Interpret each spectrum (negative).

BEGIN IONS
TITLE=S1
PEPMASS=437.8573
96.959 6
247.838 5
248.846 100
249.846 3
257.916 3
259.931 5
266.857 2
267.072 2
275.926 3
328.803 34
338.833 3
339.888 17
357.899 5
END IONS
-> Reads as inorganic or metal-containing ion. CE 20.

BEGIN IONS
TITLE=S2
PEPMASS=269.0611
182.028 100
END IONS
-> C11H13N2O4S-; most likely C11H14N2O4S as [M-H]-. No structure assigned. Likely class: Carboxylic acids and derivatives. CE 20.
Candidates for C11H14N2O4S [M-H]-, with the chance of each: 3-(Cystein-S-yl)paracetamol, CC(=O)Nc1ccc(O)c(SCC(N)C(=O)O)c1 (0.46); CC(=O)Nc1ccc(O)cc1SCC(N)C(=O)O (0.03); none of these (0.51)
Fragment ions: m/z 182.028 C8H8NO2S- (C3H5NO2 lost)

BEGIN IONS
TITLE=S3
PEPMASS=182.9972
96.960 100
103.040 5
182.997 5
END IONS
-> C4H7O6S-; most likely C4H8O6S as [M-H]-. No structure assigned. CE 25.
Candidates for C4H8O6S [M-H]-, with the chance of each: sulfo butaneperoxoate, CCCC(=O)OOS(=O)(=O)O (0.07); 4-(sulfooxy)butanoic acid, O=C(O)CCCOS(=O)(=O)O (0.04); none of these (0.89)
Fragment ions: m/z 96.960 HO4S- (C4H6O2 lost); m/z 103.040 C4H7O3- (SO3 lost); m/z 182.997 C4H7O6S- (precursor)

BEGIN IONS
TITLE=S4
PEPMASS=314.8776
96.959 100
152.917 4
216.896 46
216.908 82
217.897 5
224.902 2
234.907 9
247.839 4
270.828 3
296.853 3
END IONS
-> Reads as inorganic or metal-containing ion. CE 25.

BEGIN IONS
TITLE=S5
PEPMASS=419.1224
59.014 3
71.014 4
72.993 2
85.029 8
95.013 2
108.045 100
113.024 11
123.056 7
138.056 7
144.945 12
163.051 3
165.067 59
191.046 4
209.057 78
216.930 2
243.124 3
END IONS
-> Best ion formula, uncertain: C16H21N2O11-. What was isolated is the M+2 isotope of that ion. CE 40.

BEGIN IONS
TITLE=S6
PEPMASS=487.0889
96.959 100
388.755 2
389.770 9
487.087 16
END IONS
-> Reads as inorganic or metal-containing ion. CE 10.

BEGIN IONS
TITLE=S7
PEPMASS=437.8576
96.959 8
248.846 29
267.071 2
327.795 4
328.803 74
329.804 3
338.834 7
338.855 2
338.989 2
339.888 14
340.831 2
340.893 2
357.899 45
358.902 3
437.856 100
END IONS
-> Reads as inorganic or metal-containing ion. CE 10.

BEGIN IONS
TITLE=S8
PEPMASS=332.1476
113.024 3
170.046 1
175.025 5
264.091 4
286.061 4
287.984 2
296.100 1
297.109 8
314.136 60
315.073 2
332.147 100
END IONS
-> C13H22N3O7-; most likely C13H23N3O7 as [M-H]-. No structure assigned. CE 10.
Fragment ions: m/z 113.024 C5H5O3-; m/z 175.025 C6H7O6-; m/z 297.109 C13H17N2O6- (H2O + NH3 lost); m/z 314.136 C13H20N3O6- (H2O lost); m/z 332.147 C13H22N3O7- (precursor)

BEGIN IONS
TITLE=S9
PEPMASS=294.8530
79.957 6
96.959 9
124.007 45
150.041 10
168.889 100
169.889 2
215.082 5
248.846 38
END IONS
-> Reads as inorganic or metal-containing ion. CE 30.

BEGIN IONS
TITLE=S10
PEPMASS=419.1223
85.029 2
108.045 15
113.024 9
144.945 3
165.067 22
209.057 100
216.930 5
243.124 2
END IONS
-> Best ion formula, uncertain: C16H21N2O11-. What was isolated is the M+2 isotope of that ion. CE 30.

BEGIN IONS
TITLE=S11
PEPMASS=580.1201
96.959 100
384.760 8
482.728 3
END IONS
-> Reads as inorganic or metal-containing ion. CE 20.

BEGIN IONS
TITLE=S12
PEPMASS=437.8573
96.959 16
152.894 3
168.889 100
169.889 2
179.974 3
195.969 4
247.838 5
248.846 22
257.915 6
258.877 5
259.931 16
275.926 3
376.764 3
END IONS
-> Reads as inorganic or metal-containing ion. This scan alone may not settle the call. CE 50.

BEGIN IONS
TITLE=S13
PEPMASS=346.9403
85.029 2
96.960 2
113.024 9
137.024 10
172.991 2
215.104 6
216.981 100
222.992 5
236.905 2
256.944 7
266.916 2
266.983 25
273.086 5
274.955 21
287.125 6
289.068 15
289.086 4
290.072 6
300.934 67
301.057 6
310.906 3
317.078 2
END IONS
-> Losses from the precursor: CH2O2 to 300.934, SO3 to 266.983. Low-mass fragments fit 113.024 C5H5O3-. Candidate ion formulas, none certain: C9H9Cl2O8S- (score 0.11, explains 62%). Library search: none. CE 20.

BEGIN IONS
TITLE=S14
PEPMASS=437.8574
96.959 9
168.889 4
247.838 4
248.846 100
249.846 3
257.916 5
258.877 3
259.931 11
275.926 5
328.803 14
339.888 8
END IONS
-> Reads as inorganic or metal-containing ion. CE 25.

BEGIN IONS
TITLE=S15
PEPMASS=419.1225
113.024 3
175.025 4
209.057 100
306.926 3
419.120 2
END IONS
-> Best ion formula, uncertain: C16H21N2O11-. What was isolated is the M+2 isotope of that ion. CE 15.

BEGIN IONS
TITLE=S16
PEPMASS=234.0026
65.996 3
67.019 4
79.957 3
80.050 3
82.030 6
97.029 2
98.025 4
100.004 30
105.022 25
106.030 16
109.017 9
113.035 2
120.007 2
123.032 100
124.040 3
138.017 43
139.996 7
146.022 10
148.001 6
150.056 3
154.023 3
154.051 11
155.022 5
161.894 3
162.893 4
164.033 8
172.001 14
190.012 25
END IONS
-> Losses from the precursor: CO2 to 190.012. Low-mass fragments fit 100.004 C3H2NO3-, 82.030 C4H4NO-. No confident formula. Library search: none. CE 30.

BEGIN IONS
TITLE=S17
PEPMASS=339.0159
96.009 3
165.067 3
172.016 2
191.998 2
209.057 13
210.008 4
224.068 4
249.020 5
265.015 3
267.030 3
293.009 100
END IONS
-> Losses from the precursor: CH2O2 to 293.009. Candidate ion formulas, none certain: C11H13Cl2N2O6- (score 0.46, explains 97%). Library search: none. CE 25.

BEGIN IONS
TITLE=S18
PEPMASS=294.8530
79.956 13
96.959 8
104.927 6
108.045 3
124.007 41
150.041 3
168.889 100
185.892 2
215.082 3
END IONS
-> Reads as inorganic or metal-containing ion. CE 50.

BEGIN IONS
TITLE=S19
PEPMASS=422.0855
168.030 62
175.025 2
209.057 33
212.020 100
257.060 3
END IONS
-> Candidate ion formulas, none certain: C18H20N3O5S2- (score 0.54, explains 87%). Top candidate: [M-H]- of C18H21N3O5S2. Under C18H20N3O5S2-: fragment formulas: 212.020 C9H10NOS2-, 209.057 C9H9N2O4-, 168.030 C7H6NO4-. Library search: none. CE 15.

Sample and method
Organism listed for the study: Homo sapiens
Dataset: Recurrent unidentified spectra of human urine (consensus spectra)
